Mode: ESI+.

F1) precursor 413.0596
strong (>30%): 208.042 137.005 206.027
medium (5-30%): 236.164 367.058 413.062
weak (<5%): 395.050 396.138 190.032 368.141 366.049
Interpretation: Probably not a sample metabolite as such: iron adduct ion, FeC12H23NO11+. RT 281 s.

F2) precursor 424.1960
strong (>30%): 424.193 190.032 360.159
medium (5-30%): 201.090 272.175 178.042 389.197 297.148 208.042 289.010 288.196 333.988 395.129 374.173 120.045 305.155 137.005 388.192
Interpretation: Ranked ion formulas (unconfirmed): C25H30NO3S+, score 0.10. RT 288 s.

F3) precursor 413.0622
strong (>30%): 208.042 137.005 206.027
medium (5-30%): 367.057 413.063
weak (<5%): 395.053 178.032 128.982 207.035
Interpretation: Probably not a sample metabolite as such: iron adduct ion, FeC12H23NO11+. RT 284 s.

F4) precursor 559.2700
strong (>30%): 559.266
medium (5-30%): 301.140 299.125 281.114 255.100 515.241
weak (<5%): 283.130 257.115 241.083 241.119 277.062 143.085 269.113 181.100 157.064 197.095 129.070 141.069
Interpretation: Likely formula C32H40O7 ([M+Na]+, ion C32H40NaO7+). RT 300 s.

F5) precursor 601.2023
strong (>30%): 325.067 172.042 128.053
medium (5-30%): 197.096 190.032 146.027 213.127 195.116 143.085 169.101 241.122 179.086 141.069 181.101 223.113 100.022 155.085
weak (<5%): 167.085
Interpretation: Ion formula probably C30H37N2O7S2+. RT 295 s.

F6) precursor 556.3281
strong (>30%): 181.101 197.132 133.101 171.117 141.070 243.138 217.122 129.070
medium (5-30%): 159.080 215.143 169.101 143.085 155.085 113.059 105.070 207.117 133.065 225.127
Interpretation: Likely formula C32H42O7 ([M+NH4]+, ion C32H46NO7+). RT 301 s.

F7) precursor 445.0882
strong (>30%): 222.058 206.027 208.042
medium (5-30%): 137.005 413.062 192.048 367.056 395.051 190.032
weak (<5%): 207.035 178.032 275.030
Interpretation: Neutral losses: CH4O to 413.062. Main product ions: 413.062 C20H17N2O4S2+, 222.058 C11H12NO2S+, 208.042 C10H10NO2S+, 206.027 C10H8NO2S+, 192.048 C10H10NOS+, 137.005 C7H5OS+. Ion formula probably C21H21N2O5S2+. RT 294 s.

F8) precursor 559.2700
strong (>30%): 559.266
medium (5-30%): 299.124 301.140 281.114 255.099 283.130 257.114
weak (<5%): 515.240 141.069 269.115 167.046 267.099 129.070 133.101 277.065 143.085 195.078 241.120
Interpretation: Likely formula C32H40O7 ([M+Na]+, ion C32H40NaO7+). RT 299 s.

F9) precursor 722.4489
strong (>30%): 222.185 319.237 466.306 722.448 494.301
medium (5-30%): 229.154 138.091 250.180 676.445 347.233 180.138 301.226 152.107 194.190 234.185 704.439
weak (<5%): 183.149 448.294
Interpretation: Neutral losses: CH2O2 to 676.445. Ion formula probably C40H60N5O7+. RT 283 s.

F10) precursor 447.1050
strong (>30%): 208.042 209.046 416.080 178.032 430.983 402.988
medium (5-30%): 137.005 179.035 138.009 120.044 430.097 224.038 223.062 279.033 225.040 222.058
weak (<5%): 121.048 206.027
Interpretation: Likely formula C21H22N2O5S2 ([M+H]+, ion C21H23N2O5S2+). A better scan would help confirm this. RT 300 s.

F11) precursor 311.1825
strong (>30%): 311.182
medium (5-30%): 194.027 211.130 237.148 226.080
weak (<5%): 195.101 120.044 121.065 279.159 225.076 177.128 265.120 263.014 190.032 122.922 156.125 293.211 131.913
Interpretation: Ion formula probably C15H28NaO5+. A better scan would help confirm this. RT 287 s.

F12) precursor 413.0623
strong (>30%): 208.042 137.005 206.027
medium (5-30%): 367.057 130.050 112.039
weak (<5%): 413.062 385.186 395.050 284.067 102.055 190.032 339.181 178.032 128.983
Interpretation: Probably not a sample metabolite as such: iron adduct ion, FeC12H23NO11+. RT 297 s.

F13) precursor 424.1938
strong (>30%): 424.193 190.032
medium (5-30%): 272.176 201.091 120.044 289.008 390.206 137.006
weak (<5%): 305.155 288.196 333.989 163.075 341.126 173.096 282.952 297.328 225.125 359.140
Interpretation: Neutral losses: H2S to 390.206. Ranked ion formulas (unconfirmed): C25H30NO3S+, score 0.85. RT 284 s.

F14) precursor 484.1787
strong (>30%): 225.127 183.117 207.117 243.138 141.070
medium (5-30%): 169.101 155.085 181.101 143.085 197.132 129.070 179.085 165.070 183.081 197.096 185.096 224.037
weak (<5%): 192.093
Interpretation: Ion formula probably C26H30NO6S+. RT 297 s.

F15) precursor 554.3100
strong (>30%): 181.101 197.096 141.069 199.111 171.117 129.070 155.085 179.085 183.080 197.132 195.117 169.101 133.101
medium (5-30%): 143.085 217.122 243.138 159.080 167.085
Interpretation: Main product ions: 197.096 C14H13O+, 181.101 C14H13+. Likely formula C32H40O7 ([M+NH4]+, ion C32H44NO7+). RT 299 s.

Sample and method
Sample origin: Pseudomonas
Instrument: Q Exactive
Preparation in this study: Crude Pseudomonas extract fractionated by SPE (20-100%) and numbered chromatographic fractions; LC-MS/MS on a Q Exactive.
Data set: Fractions Pseudomonas
MassIVE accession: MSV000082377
